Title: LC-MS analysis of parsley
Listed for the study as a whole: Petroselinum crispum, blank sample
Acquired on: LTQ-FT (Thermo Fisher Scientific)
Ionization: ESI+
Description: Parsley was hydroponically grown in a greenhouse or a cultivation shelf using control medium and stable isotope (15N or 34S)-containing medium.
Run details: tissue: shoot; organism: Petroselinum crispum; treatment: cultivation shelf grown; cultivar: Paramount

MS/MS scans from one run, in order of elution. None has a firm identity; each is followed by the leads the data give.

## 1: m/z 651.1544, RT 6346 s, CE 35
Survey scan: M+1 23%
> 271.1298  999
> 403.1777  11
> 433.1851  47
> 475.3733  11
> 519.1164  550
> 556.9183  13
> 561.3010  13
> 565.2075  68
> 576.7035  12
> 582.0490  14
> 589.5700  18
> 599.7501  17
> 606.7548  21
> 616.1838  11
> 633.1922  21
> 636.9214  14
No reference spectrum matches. Formula candidates: C21H37N2O17P2+, score 0.21.

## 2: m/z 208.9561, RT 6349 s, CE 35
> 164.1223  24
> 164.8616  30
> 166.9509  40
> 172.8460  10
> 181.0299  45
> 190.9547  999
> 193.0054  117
Likely inorganic or metal-containing ion.

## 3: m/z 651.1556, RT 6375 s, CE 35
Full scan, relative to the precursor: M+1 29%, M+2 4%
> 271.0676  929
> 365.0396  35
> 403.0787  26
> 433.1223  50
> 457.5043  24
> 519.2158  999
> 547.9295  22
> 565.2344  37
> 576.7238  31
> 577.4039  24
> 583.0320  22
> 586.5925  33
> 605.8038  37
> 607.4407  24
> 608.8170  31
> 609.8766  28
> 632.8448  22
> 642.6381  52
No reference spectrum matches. Formula candidates: C21H37N2O17P2+, score 0.09.

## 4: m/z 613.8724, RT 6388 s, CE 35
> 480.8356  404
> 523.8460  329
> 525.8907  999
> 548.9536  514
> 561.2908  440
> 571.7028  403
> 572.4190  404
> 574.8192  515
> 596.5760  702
Likely inorganic or metal-containing ion. The spectrum may be mixed.
